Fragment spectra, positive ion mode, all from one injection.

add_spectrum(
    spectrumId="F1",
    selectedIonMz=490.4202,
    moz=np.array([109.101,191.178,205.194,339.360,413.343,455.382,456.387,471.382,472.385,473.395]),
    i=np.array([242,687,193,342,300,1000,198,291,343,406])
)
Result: Likely formula C31H52O3 ([M+NH4]+, ion C31H56NO3+). A better scan would help confirm this. tR 819 s.
Peak formulas, by exact mass: 109.101 C8H13+ | 205.194 C15H25+ | 339.360 C23H47O+ | 413.343 C28H45O2+ | 455.382 C31H51O2+ | 473.395 C31H53O3+

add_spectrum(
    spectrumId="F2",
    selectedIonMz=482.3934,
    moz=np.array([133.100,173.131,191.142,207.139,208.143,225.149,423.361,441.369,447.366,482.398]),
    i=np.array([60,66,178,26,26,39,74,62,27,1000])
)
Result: Ion formula probably C32H52NO2+. This ion alone may not settle the call. tR 820 s.
Peak formulas, by exact mass: 133.100 C10H13+ | 173.131 C13H17+ | 191.142 C13H19O+ | 207.139 C13H19O2+ | 423.361 C30H47O+ | 441.369 C30H49O2+ | 447.366 C32H47O+ | 482.398 precursor

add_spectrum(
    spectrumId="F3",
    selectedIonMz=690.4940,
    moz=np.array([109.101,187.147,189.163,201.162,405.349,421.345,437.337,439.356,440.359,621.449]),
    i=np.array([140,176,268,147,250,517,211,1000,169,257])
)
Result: Ion formula probably C40H68NO8+. tR 822 s.
Peak formulas, by exact mass: 109.101 C8H13+ | 187.147 C14H19+ | 201.162 C15H21+ | 405.349 C30H45+ | 421.345 C30H45O+ | 437.337 C30H45O2+ | 439.356 C30H47O2+

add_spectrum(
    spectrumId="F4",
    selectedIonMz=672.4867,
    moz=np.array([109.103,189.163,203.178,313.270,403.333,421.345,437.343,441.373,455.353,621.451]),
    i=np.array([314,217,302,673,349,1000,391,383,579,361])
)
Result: Formula candidates: C40H66NO7+ (score 0.32, explains 92%). By mass alone: 109.103 C8H13+. tR 823 s.

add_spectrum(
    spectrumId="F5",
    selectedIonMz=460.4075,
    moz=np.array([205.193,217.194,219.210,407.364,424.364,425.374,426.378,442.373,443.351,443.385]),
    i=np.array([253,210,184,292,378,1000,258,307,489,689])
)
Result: Ion formula probably C30H52NO2+. The selected precursor is its M+2 isotope peak. tR 827 s.

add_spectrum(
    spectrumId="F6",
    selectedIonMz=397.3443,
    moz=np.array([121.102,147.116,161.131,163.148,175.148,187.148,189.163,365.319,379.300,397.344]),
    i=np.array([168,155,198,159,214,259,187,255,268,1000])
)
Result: Composition C28H45O+; not identified further. tR 827 s.
Peak formulas, by exact mass: 147.116 C11H15+ | 175.148 C13H19+ | 187.148 C14H19+ | 365.319 C27H41+ | 397.344 precursor

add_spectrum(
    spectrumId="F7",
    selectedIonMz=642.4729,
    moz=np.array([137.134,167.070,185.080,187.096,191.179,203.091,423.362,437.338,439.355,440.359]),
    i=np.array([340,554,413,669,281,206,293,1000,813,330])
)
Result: Formula candidates: C39H64NO6+ (score 0.29, explains 100%). By mass alone: 137.134 C10H17+. tR 827 s.

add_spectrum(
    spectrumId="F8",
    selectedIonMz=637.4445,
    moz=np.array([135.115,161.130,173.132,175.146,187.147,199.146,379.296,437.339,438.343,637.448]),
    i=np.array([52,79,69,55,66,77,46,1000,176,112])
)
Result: Likely formula C40H60O6 ([M+H]+, ion C40H61O6+). tR 828 s.
Peak formulas, by exact mass: 173.132 C13H17+ | 175.146 C13H19+ | 187.147 C14H19+ | 199.146 C15H19+ | 379.296 C27H39O+ | 437.339 C30H45O2+ | 637.448 precursor

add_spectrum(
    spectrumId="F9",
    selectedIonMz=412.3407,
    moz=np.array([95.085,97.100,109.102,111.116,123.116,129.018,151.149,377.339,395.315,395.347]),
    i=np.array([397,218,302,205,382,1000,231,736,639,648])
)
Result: Likely formula C24H42O4 ([M+NH4]+, ion C24H46NO4+). tR 828 s.
Peak formulas, by exact mass: 95.085 C7H11+ | 97.100 C7H13+ | 109.102 C8H13+ | 111.116 C8H15+ | 129.018 C5H5O4+ | 151.149 C11H19+ | 395.315 C24H43O4+

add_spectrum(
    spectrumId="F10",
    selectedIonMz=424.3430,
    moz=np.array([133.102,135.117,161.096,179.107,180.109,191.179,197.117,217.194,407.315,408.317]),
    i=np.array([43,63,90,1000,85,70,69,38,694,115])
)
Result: Likely formula C25H42O4 ([M+NH4]+, ion C25H46NO4+). tR 830 s.
Peak formulas, by exact mass: 133.102 C10H13+ | 161.096 C11H13O+ | 179.107 C11H15O2+ | 197.117 C11H17O3+ | 407.315 C25H43O4+

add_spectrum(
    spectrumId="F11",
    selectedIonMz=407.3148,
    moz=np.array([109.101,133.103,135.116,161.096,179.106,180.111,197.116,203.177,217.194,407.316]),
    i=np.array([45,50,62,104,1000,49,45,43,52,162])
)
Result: Likely formula C25H42O4 ([M+H]+, ion C25H43O4+). tR 831 s.
Candidates for C25H42O4 [M+H]+, with the chance of each: CCCCCCCCCCCCCC(=O)OC1CC(C)(C)C2=CC(=O)OC2(C)C1 (in silico): 0.21 | something else: 0.79
Peak formulas, by exact mass: 109.101 C8H13+ | 161.096 C11H13O+ | 179.106 C11H15O2+ | 197.116 C11H17O3+ | 217.194 C16H25+ | 407.316 precursor

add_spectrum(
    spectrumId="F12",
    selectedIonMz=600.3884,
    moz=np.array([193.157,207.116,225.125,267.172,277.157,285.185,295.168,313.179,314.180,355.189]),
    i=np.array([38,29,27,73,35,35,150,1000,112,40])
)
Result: Ion formula probably C35H54NO7+. This ion alone may not settle the call. tR 834 s.
Peak formulas, by exact mass: 267.172 C19H23O+ | 295.168 C20H23O2+ | 313.179 C20H25O3+

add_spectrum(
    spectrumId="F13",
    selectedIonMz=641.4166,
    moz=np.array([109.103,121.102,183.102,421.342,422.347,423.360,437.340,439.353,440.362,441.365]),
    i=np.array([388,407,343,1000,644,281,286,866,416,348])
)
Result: By mass alone: 109.103 C8H13+. tR 834 s.

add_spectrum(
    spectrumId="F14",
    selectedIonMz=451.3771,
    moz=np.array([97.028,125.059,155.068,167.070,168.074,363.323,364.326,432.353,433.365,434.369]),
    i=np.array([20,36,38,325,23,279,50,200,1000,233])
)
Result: Likely formula C28H50O4 ([M+H]+, ion C28H51O4+). tR 838 s.
Peak formulas, by exact mass: 167.070 C9H11O3+ | 363.323 C24H43O2+ | 433.365 C28H49O3+

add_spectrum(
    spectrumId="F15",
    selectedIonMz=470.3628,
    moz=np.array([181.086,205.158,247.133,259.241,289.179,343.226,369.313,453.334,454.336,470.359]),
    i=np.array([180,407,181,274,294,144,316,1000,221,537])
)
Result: Formula candidates: C25H48N3O5+ (score 0.20, explains 90%); C28H49NNaO3+ (score 0.10, explains 100%). Mass differences fit NH3 to 453.334. tR 838 s.

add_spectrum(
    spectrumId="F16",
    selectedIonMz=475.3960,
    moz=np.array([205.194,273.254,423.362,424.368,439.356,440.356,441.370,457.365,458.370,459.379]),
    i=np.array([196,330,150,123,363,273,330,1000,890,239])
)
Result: Formula candidates: C28H51N4O2+ (score 0.38, explains 94%). Mass differences fit NH3 to 458.370, H2O + NH3 to 440.356. tR 840 s.

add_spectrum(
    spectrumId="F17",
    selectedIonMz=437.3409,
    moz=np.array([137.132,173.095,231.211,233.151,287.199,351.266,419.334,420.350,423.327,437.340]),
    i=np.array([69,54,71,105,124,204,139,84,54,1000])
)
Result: Ion formula probably C30H45O2+. tR 844 s.
Peak formulas, by exact mass: 137.132 C10H17+ | 173.095 C12H13O+ | 231.211 C17H27+ | 233.151 C15H21O2+ | 287.199 C19H27O2+ | 351.266 C25H35O+ | 419.334 C30H43O+ | 423.327 C29H43O2+ | 437.340 precursor

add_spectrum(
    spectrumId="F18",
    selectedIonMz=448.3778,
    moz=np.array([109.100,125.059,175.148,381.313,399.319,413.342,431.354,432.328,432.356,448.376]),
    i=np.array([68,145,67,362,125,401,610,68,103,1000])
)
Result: Ion formula probably C28H50NO3+. tR 846 s.
Peak formulas, by exact mass: 109.100 C8H13+ | 125.059 C7H9O2+ | 175.148 C13H19+ | 381.313 C27H41O+ | 413.342 C28H45O2+ | 431.354 C28H47O3+ | 448.376 precursor

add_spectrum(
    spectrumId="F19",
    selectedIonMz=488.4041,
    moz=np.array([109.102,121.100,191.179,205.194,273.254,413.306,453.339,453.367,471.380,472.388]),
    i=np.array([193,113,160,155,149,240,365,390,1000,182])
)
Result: Likely formula C31H50O3 ([M+NH4]+, ion C31H54NO3+). A better scan would help confirm this. tR 848 s.
Peak formulas, by exact mass: 109.102 C8H13+ | 205.194 C15H25+ | 273.254 C20H33+ | 453.367 C31H49O2+ | 471.380 C31H51O3+

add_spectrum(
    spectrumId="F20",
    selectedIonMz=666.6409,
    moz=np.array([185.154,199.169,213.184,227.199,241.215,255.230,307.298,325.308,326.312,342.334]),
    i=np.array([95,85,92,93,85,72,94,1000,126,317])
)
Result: Formula candidates: C42H84NO4+ (score 0.72, explains 91%). Assuming C42H84NO4+: assigned ions: 342.334 C21H44NO2+, 325.308 C21H41O2+, 307.298 C21H39O+, 255.230 C16H31O2+, 241.215 C15H29O2+, 227.199 C14H27O2+, 213.184 C13H25O2+, 199.169 C12H23O2+, 185.154 C11H21O2+. tR 851 s.

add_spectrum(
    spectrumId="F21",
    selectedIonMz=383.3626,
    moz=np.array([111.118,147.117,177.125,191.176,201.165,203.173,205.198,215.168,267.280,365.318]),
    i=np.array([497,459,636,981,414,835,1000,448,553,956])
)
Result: By mass alone: 111.118 C8H15+. tR 853 s.

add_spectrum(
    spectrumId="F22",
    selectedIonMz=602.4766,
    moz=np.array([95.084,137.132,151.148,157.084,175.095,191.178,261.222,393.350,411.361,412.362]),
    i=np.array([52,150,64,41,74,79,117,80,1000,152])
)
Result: Ion formula probably C37H64NO5+. tR 853 s.
Candidates for C37H60O5 [M+NH4]+, with the chance of each: CC(OC(=O)C(C)(C)C)OC(=O)C12CCC(C)C(C)C1C1=CCC3C4(C)CCC(O)C(C)(C)C4CCC3(C)C1(C)CC2: 0.45 | something else: 0.55
Peak formulas, by exact mass: 95.084 C7H11+ | 137.132 C10H17+ | 151.148 C11H19+ | 157.084 C8H13O3+ | 175.095 C8H15O4+ | 261.222 C18H29O+ | 393.350 C29H45+ | 411.361 C29H47O+

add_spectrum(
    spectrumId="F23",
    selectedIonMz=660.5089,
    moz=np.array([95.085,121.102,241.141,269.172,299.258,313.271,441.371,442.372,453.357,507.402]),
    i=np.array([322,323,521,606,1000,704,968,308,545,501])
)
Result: Not annotated. tR 855 s.

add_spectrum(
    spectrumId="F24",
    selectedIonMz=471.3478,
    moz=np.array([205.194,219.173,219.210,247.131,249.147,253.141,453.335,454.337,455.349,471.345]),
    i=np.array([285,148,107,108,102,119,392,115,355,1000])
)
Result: Ion formula probably C30H47O4+. tR 858 s.
Peak formulas, by exact mass: 205.194 C15H25+ | 219.173 C15H23O+ | 219.210 C16H27+ | 247.131 C15H19O3+ | 249.147 C15H21O3+ | 253.141 C14H21O4+ | 453.335 C30H45O3+ | 471.345 precursor

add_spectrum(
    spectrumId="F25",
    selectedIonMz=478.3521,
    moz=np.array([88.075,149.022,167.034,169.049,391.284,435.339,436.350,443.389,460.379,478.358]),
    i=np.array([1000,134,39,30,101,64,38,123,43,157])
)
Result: Ion formula probably C28H48NO5+. tR 863 s.
Candidates for C28H47NO5 [M+H]+, with the chance of each: CC(CCC(=O)N(CCO)CCO)C1CCC2C3C(=O)CC4CC(O)CCC4(C)C3CCC12C (in silico): 0.10 | something else: 0.90
Peak formulas, by exact mass: 88.075 C4H10NO+ | 149.022 C8H5O3+ | 391.284 C24H39O4+

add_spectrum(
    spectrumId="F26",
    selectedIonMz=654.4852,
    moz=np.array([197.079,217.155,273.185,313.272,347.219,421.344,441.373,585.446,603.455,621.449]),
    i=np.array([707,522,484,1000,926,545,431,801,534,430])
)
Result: Not annotated. tR 867 s.

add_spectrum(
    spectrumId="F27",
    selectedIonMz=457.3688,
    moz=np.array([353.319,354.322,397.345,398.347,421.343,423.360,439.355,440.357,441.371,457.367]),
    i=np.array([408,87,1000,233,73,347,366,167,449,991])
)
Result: Composition C30H49O3+; not identified further. A better scan would help confirm this. tR 868 s.
Peak formulas, by exact mass: 353.319 C26H41+ | 397.345 C28H45O+ | 421.343 C30H45O+ | 439.355 C30H47O2+ | 457.367 precursor

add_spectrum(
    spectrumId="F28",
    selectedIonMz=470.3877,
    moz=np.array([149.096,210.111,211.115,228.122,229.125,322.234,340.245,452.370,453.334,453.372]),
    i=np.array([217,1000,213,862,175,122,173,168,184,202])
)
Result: Formula candidates: C27H52NO5+ (score 0.14, explains 71%). tR 869 s.

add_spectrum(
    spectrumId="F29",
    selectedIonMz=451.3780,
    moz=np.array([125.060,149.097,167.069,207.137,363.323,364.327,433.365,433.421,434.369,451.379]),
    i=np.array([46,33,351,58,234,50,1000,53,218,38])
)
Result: Likely formula C28H50O4 ([M+H]+, ion C28H51O4+). tR 870 s.
Peak formulas, by exact mass: 125.060 C7H9O2+ | 167.069 C9H11O3+ | 207.137 C13H19O2+ | 363.323 C24H43O2+ | 433.365 C28H49O3+ | 451.379 precursor

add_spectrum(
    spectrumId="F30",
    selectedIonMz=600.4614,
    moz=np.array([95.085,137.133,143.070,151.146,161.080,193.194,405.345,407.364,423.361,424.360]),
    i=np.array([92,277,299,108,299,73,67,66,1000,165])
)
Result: Ion formula probably C37H62NO5+. tR 871 s.
Candidates, with the chance of each: C=C(C)C1CCC2(COC(=O)CC(C)(C)CC(=O)O)CCC3(C)C(CCC4C5(C)CCC(=O)C(C)(C)C5CCC43C)C12 as [M+NH4]+: 0.13 | CCCC(=O)OC1CCC2(C)C(CCC3(C)C2CCC2C4C(C(C)C)CCC4(C(=O)NC(C)C(=O)O)CCC23C)C1(C)C as [M+H]+: 0.06 | CCCCC(=O)OC1CCC2(C)C(CCC3(C)C2CCC2C4C(C(C)C)CCC4(C(=O)NCC(=O)O)CCC23C)C1(C)C as [M+H]+: 0.04 | something else: 0.77
Peak formulas, by exact mass: 95.085 C7H11+ | 137.133 C10H17+ | 143.070 C7H11O3+ | 151.146 C11H19+ | 161.080 C7H13O4+ | 193.194 C14H25+ | 407.364 C30H47+ | 423.361 C30H47O+ | 424.360 C29H46NO+

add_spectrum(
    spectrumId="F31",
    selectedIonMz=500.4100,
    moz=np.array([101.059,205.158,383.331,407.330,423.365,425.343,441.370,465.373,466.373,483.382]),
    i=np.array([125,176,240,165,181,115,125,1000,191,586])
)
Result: Ion formula probably C32H54NO3+. tR 873 s.
Peak formulas, by exact mass: 101.059 C5H9O2+ | 205.158 C14H21O+ | 383.331 C27H43O+ | 407.330 C29H43O+ | 423.365 C30H47O+ | 425.343 C29H45O2+ | 441.370 C30H49O2+ | 465.373 C32H49O2+ | 483.382 C32H51O3+

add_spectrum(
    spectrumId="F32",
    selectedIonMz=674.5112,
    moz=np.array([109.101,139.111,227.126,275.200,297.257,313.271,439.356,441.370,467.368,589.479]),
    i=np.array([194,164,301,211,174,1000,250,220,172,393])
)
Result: Formula candidates: C37H73NO7P+ (score 0.59, explains 100%). The first would be C37H72NO7P as [M+H]+. Assuming C37H73NO7P+: main product ions: 439.356 C23H52O5P+, 313.271 C19H37O3+, 297.257 C22H33+, 275.200 C18H27O2+, 227.126 C12H19O4+, 139.111 C9H15O+, 109.101 C8H13+. tR 876 s.

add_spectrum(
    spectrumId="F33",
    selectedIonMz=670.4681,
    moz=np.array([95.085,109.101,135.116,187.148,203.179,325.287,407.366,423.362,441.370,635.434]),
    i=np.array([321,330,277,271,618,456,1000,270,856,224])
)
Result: Likely formula C40H60O7 ([M+NH4]+, ion C40H64NO7+). Likely class: Prenol lipids. tR 879 s.
Peak formulas, by exact mass: 95.085 C7H11+ | 109.101 C8H13+ | 187.148 C14H19+ | 325.287 C24H37+ | 407.366 C30H47+ | 423.362 C30H47O+ | 441.370 C30H49O2+ | 635.434 C40H59O6+

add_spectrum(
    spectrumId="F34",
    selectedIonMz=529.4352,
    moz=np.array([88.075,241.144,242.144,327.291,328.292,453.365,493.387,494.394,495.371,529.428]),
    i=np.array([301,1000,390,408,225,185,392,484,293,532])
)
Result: Mass differences fit H2O + NH3 to 494.394. By mass alone: 88.075 C4H10NO+. tR 880 s.

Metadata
Source given for the study: eudicotyledons
Mass spectrometer: Maxis II q-TOF
Preparation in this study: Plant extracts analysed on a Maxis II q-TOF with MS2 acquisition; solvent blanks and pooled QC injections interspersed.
Data set: Various plant parts
Repository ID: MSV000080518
